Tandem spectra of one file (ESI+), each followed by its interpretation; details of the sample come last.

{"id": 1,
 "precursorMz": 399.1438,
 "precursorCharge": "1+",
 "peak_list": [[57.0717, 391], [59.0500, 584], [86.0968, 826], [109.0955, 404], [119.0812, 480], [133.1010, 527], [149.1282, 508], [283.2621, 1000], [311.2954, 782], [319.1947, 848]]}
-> Small ions: 133.1010 C10H13+, 119.0812 C4H11N2O2+, 86.0968 C5H12N+. Possible markers: 86.0968 (leucine or isoleucine immonium). Retention time: 305 s.

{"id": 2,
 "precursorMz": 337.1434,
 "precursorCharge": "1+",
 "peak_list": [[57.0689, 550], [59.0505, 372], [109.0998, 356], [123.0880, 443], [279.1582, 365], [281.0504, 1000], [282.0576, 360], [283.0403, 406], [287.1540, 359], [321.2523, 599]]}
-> Small ions: 57.0689 C4H9+. Retention time: 328 s.

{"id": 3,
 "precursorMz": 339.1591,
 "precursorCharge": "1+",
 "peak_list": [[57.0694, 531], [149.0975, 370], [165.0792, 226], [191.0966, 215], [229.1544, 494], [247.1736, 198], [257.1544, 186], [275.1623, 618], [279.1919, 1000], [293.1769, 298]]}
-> Tentative composition C21H23O4+. Much of the strong signal is not assigned to this ion. Retention time: 317 s.

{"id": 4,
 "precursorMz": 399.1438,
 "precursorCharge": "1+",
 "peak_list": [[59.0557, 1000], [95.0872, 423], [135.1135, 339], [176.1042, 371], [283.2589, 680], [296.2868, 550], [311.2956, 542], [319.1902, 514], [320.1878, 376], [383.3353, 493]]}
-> No confident match or formula. Retention time: 294 s.

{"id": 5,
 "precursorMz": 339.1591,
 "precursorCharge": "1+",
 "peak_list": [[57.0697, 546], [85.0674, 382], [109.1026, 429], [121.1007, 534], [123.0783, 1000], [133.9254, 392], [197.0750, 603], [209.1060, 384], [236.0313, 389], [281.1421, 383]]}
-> Small ions: 121.1007 C9H13+, 57.0697 C4H9+. Retention time: 260 s.

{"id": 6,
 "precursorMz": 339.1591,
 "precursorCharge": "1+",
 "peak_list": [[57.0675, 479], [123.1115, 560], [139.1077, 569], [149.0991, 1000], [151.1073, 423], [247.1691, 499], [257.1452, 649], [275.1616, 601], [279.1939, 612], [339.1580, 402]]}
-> Small ions: 151.1073 C5H15N2O3+. Retention time: 327 s.

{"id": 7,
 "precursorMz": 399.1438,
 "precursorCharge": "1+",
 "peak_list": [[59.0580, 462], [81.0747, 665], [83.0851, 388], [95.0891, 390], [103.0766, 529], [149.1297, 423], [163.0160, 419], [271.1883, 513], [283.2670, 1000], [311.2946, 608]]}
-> Small ions: 83.0851 C6H11+. Retention time: 269 s.

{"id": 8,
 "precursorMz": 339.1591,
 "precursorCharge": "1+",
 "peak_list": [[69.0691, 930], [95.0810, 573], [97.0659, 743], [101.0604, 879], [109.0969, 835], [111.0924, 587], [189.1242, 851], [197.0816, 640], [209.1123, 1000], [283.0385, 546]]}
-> Tentative composition C21H23O4+. This scan alone may not settle the call. Much of the strong signal is not assigned to this ion. Retention time: 299 s.

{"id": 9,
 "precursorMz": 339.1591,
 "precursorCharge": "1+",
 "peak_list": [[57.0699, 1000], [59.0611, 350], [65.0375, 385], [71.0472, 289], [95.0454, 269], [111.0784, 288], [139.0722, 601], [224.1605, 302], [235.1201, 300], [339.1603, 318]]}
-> Small ions: 59.0611 C2H7N2+, 57.0699 C4H9+. Retention time: 257 s.

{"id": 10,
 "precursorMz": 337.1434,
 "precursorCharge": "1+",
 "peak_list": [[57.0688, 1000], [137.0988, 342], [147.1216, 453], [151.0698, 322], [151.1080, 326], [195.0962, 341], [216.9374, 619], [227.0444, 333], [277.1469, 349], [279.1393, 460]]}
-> Small ions: 57.0688 C4H9+. Retention time: 318 s.

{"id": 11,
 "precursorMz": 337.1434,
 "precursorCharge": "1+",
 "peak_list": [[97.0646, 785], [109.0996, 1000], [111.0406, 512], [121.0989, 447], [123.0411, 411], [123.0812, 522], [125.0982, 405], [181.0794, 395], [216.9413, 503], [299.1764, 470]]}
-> Unknown. Retention time: 293 s.

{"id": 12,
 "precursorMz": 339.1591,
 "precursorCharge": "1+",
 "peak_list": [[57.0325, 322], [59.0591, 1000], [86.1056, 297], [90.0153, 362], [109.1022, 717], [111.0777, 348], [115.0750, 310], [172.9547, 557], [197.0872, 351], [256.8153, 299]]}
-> Small ions: 57.0325 C3H5O+. Retention time: 253 s.

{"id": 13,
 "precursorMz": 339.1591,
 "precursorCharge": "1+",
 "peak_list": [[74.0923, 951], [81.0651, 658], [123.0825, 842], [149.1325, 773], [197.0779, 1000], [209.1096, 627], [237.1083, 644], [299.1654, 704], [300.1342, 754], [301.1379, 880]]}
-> Tentative composition C21H23O4+. This scan alone may not settle the call. Much of the strong signal is not assigned to this ion. Retention time: 303 s.

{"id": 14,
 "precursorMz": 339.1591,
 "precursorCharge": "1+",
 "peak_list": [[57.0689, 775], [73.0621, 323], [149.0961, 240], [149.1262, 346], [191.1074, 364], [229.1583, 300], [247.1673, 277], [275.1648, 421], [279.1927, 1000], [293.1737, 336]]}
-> Tentative composition C21H23O4+. Much of the strong signal is not assigned to this ion. Retention time: 320 s.

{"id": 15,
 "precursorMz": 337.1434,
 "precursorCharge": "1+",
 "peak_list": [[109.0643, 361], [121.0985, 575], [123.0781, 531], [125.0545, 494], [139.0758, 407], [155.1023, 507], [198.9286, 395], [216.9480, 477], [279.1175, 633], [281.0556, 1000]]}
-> Small ions: 139.0758 C8H11O2+. Retention time: 300 s.

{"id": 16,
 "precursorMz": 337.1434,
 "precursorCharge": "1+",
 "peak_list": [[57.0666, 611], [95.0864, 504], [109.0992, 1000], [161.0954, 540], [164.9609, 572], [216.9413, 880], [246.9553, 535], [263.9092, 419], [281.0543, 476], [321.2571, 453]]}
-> No annotation. Retention time: 325 s.

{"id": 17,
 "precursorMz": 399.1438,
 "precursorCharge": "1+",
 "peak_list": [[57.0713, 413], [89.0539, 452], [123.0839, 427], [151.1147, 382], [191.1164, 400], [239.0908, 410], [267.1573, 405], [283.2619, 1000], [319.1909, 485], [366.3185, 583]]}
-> Unassigned. Retention time: 298 s.

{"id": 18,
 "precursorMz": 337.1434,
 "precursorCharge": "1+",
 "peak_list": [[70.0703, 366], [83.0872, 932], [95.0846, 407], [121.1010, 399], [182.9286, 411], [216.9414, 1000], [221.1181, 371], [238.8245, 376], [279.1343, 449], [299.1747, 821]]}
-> Small ions: 121.1010 C9H13+, 95.0846 C7H11+. Retention time: 307 s.

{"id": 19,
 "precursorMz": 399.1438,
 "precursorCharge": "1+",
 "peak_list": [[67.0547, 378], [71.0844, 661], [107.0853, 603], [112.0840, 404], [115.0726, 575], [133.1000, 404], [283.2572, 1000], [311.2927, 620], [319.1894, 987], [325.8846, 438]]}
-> Small ions: 133.1000 C10H13+, 107.0853 C8H11+, 71.0844 C5H11+, 67.0547 C5H7+. Retention time: 283 s.

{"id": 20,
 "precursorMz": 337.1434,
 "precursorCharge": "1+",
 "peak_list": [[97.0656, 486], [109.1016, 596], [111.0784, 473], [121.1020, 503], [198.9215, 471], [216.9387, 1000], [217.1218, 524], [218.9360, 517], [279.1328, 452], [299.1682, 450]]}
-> Small ions: 109.1016 C8H13+. Retention time: 254 s.

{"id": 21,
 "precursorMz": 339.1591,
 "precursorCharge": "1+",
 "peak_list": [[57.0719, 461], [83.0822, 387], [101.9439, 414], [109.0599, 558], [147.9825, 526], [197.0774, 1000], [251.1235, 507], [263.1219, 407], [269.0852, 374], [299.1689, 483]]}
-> Tentative composition C21H23O4+. This scan alone may not settle the call. Much of the strong signal is not assigned to this ion. Retention time: 306 s.

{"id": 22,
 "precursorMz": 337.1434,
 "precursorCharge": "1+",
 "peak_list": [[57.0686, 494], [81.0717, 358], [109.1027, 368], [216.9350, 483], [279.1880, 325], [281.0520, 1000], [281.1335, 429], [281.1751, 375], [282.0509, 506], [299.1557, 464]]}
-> Not annotated. Retention time: 335 s.

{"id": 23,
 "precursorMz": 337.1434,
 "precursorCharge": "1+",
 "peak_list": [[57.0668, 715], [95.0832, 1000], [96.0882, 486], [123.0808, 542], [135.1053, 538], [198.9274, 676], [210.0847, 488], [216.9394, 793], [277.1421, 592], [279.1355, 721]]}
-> Unknown. Retention time: 258 s.

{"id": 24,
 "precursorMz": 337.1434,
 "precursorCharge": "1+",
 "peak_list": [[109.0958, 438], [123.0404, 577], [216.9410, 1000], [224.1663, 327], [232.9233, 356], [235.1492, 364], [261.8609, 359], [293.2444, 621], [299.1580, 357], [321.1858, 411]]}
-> No annotation. Retention time: 261 s.

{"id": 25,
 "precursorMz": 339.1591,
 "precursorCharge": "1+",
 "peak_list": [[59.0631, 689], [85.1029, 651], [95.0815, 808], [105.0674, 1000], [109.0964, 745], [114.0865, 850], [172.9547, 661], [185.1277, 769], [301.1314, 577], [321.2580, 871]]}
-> Tentative composition C21H23O4+. This scan alone may not settle the call. Much of the strong signal is not assigned to this ion. Retention time: 292 s.

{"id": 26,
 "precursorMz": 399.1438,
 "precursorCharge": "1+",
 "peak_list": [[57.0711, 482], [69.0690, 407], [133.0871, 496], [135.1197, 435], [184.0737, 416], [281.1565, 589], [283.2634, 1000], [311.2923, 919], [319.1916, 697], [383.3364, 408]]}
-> Small ions: 69.0690 C5H9+. Retention time: 273 s.

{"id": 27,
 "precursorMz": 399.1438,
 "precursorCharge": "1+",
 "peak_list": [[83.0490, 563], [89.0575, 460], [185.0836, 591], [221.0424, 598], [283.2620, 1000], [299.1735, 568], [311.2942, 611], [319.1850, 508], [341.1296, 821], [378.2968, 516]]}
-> Precursor loses SO3 to 319.1850. Retention time: 322 s.

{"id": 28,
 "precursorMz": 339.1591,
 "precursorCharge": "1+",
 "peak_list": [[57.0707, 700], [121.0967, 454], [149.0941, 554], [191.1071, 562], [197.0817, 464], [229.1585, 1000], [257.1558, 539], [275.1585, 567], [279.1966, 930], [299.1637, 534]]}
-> Tentative composition C21H23O4+. Much of the strong signal is not assigned to this ion. Retention time: 324 s.

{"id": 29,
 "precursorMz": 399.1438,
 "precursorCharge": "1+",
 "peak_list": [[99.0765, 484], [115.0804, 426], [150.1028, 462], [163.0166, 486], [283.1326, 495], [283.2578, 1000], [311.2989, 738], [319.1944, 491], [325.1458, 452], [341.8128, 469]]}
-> Tentative composition C22H23O7+. Much of the strong signal is not assigned to this ion. Retention time: 315 s.

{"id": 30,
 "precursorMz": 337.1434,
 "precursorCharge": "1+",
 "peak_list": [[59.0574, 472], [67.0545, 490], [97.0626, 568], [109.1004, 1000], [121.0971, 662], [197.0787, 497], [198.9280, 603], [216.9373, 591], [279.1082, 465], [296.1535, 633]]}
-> Small ions: 109.1004 C8H13+, 67.0545 C5H7+. Retention time: 265 s.

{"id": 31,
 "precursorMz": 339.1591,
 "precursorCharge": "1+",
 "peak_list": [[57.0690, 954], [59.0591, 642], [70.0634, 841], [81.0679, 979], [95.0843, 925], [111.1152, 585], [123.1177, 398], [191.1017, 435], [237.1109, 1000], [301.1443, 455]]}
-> Small ions: 57.0690 C4H9+. Retention time: 296 s.

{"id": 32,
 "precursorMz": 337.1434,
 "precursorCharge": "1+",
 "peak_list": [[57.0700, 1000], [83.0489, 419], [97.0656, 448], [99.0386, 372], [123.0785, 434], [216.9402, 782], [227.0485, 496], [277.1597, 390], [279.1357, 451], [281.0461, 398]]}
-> Small ions: 57.0700 C4H9+. Retention time: 321 s.

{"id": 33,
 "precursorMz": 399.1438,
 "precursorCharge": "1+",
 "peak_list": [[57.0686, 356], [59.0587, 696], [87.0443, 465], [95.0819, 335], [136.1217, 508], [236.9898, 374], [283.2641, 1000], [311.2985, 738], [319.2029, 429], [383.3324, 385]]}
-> Small ions: 87.0443 C4H7O2+. Retention time: 276 s.

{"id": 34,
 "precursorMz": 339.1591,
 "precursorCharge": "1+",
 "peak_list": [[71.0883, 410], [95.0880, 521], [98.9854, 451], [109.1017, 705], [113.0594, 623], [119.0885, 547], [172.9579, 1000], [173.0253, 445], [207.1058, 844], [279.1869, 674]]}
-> Small ions: 109.1017 C8H13+. Retention time: 271 s.

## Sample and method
Organism: Homo sapiens
Instrument: 6520 Quadrupole Time-of-Flight LC/MS
Study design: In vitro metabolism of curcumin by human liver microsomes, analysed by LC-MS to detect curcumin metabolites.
Preparation in this study: Curcumin incubated with human liver microsomes in vitro; analysed by LC-QTOF MS on an Agilent 6520.
Material: human liver microsomes
Treatment: curcumin
Setting: in vitro incubation
Title: curcumin metabolite by human liver microsomes in vitro
MassIVE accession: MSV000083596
